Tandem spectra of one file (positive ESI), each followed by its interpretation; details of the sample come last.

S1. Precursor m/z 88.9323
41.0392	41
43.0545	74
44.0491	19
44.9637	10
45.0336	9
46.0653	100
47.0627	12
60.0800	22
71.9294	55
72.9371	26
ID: Reads as iron adduct ion (FeHO2+). Retention time: 4892 s.

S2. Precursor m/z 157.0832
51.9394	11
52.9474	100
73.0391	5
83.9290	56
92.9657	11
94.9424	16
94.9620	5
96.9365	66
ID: Likely inorganic or metal-containing ion. Retention time: 4918 s.

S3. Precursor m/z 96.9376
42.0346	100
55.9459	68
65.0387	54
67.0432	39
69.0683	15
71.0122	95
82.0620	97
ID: No confident formula. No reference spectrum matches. Retention time: 4884 s.

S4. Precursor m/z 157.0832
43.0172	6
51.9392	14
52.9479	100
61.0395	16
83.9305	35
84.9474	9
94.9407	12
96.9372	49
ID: Likely inorganic or metal-containing ion. Retention time: 4885 s.

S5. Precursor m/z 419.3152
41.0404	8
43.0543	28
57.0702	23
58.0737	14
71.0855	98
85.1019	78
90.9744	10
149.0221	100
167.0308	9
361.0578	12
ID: Tentative formulas, best first: C26H43O4+ 0.83. Top candidate: [M+H]+ of C26H42O4. Under C26H43O4+: assigned ions: 149.0221 C8H5O3+, 85.1019 C6H13+, 71.0855 C5H11+, 57.0702 C4H9+, 43.0543 C3H7+. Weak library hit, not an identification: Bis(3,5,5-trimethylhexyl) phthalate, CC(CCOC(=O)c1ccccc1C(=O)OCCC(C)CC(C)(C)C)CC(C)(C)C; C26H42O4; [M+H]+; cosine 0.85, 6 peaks. Retention time: 4888 s.

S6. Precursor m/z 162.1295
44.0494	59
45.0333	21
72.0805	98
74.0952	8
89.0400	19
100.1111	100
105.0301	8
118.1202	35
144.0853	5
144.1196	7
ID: By mass alone: 100.1111 C6H14N+, 72.0805 C4H10N+, 44.0494 C2H6N+. No confident formula. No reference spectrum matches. Retention time: 4902 s.

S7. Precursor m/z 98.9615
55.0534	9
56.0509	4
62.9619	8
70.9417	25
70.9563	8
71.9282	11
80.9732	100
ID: Likely inorganic or metal-containing ion. Retention time: 4883 s.

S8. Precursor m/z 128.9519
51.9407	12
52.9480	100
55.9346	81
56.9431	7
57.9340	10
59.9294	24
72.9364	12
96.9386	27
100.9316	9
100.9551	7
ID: Likely inorganic or metal-containing ion. Retention time: 4887 s.

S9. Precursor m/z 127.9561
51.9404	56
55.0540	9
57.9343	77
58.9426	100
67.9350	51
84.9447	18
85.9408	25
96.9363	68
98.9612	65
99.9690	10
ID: Likely inorganic or metal-containing ion. Retention time: 4905 s.

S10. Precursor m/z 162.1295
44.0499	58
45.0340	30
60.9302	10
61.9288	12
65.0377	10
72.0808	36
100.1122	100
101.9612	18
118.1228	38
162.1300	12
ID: By mass alone: 100.1122 C6H14N+, 72.0808 C4H10N+, 44.0499 C2H6N+. No confident formula. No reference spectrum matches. Retention time: 4870 s.

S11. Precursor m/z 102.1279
44.0499	21	C2H6N+
46.0655	65	C2H8N+
58.0655	100	C3H8N+
67.9352	10
72.0813	17	C4H10N+
74.0968	69	C4H12N+
87.0678	6
102.1275	79	C6H16N+ (precursor)
ID: [M+H]+ of C6H15N; a weak lead is Triethylamine, CCN(CC)CC or something close to it. Class: Organonitrogen compounds. Retention time: 4891 s.
Candidates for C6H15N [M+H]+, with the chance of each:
- Triethylamine, CCN(CC)CC: 0.47
- something else: 0.53

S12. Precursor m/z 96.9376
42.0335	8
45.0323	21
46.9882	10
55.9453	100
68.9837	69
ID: Likely inorganic or metal-containing ion. Retention time: 4919 s.

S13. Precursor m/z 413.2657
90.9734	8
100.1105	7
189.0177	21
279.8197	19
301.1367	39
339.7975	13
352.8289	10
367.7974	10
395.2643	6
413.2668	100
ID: Composition C24H38NaO4+; not identified further. Retention time: 4903 s.

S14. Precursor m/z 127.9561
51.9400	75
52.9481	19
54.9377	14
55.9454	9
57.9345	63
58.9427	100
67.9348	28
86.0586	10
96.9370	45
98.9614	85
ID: Likely inorganic or metal-containing ion. Retention time: 4870 s.

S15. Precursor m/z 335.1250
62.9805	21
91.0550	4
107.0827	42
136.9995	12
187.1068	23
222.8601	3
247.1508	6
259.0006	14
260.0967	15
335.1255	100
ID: [M+Na]+ of C19H20O4; a weak lead is Benzyl butyl phthalate, CCCCOC(=O)c1ccccc1C(=O)OCc1ccccc1 or something close to it. Retention time: 4916 s.

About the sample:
Organism or sample type: Homo sapiens
Instrument: 6545 Q-TOF LC/MS
Study: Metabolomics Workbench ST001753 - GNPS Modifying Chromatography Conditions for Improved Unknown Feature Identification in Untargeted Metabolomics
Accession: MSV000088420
